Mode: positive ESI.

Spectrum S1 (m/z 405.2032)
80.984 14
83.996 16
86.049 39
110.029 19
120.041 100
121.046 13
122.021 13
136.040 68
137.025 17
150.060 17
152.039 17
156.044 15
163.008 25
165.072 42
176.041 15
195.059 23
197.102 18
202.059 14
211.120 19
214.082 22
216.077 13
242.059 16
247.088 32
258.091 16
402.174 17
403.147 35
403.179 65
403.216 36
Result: Formula: undetermined. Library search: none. Retention time: 2.8 min.

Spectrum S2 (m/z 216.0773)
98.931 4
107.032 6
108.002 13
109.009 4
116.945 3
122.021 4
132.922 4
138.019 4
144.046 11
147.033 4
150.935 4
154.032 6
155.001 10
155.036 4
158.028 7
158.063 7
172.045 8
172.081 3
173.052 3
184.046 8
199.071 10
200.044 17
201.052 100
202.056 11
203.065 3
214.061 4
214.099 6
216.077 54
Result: Tentative formulas, best first: C11H10N3O2+ (score 0.15, explains 20%). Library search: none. Retention time: 1.7 min.

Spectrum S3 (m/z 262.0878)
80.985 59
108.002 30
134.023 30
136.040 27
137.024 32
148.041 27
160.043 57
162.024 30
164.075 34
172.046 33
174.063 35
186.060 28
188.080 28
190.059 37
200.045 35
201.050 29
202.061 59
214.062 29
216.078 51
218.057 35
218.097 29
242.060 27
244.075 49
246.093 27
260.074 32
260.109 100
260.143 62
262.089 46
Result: Neutral losses: H2O to 244.075, CO2 to 218.097. Formula: undetermined. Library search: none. Retention time: 3.0 min.

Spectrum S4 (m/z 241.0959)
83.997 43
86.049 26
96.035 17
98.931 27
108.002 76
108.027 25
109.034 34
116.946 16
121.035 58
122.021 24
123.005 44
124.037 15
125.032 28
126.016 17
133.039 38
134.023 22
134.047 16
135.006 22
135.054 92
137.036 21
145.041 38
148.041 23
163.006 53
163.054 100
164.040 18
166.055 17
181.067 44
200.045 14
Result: Formula: undetermined. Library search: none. Retention time: 1.6 min.

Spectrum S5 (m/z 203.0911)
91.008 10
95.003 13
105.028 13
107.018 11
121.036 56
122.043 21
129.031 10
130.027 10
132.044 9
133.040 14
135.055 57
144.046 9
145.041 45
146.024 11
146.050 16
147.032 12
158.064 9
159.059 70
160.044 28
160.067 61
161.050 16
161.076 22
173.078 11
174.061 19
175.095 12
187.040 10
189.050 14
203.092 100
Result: Neutral losses: CO to 175.095. Formula: undetermined. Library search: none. Retention time: 3.9 min.

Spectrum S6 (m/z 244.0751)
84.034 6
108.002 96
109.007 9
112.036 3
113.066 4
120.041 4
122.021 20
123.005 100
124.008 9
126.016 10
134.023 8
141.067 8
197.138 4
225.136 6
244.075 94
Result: Tentative formulas, best first: C9H14N3O3S+ (score 0.21, explains 55%). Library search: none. Retention time: 0.8 min.

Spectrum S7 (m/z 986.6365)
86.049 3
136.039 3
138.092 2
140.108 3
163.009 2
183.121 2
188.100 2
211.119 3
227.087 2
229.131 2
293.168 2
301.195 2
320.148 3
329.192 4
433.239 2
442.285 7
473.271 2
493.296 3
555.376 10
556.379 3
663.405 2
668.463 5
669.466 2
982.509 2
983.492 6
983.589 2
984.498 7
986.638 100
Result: Fragments with one fitting formula: 140.108 C8H14NO+, 138.092 C8H12NO+. Formula: undetermined. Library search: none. Retention time: 3.8 min.

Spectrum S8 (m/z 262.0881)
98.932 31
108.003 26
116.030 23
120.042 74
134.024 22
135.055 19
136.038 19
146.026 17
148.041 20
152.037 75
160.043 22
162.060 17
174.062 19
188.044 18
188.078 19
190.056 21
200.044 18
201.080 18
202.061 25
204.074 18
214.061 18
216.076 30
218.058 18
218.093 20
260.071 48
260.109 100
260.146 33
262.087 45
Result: Neutral losses: C6H10O4 to 116.030. Formula: undetermined. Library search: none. Retention time: 2.4 min.

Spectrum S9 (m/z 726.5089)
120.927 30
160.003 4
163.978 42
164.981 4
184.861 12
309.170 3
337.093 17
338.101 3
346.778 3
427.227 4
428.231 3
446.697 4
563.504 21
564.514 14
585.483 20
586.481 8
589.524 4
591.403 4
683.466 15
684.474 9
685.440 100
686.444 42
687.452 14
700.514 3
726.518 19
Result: Ion formula probably C38H74NNaO8P+. Some main peaks are unassigned, so the spectrum may be mixed. Retention time: 6.7 min.

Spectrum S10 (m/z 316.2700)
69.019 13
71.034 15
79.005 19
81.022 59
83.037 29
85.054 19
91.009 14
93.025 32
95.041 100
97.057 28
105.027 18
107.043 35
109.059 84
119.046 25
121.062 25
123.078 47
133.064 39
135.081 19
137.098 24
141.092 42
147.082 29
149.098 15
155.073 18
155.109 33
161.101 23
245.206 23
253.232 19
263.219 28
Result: Formula: undetermined. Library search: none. Retention time: 4.5 min.

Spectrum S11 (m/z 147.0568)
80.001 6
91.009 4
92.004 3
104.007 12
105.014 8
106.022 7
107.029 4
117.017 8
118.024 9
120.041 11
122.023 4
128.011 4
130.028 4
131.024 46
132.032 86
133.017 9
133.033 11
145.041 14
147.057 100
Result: Tentative formulas, best first: C8H7N2O+ (score 0.93, explains 39%). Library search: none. Retention time: 1.1 min.

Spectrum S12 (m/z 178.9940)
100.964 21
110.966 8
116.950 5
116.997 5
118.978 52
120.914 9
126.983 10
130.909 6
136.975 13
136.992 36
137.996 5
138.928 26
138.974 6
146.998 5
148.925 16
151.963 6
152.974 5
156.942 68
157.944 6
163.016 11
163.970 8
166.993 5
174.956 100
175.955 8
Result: Reads as inorganic or metal-containing ion. Retention time: 0.2 min.

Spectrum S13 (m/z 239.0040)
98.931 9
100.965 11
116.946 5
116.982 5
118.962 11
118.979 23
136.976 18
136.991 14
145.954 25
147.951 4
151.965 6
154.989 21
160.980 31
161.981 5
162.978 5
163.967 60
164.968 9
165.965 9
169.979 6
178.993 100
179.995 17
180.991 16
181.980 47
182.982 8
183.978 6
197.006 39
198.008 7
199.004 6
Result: Reads as inorganic or metal-containing ion. Retention time: 0.2 min.

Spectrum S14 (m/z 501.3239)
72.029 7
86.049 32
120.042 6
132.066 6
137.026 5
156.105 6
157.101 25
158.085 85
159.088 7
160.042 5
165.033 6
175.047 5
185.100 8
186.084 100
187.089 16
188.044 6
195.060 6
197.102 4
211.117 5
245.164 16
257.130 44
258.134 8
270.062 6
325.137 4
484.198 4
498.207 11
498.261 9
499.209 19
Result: Fragments with one fitting formula: 157.101 C12H13+, 132.066 C5H10NO3+. Formula: undetermined. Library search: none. Retention time: 3.7 min.

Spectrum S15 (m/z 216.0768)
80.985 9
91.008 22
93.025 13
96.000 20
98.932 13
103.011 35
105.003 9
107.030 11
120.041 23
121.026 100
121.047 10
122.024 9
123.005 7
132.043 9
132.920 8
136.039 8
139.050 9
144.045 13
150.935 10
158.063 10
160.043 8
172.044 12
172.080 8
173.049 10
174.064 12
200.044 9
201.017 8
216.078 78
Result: Neutral losses: C2H2O to 174.064. Formula: undetermined. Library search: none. Retention time: 1.0 min.

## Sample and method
Acquired on: impact HD
Preparation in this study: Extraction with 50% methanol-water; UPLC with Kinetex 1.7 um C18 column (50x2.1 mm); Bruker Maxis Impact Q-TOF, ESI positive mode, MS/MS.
Time: day 4
Extract: 50% methanol in water
Run type: medium control
Material: ground coffee culture extract
Dataset: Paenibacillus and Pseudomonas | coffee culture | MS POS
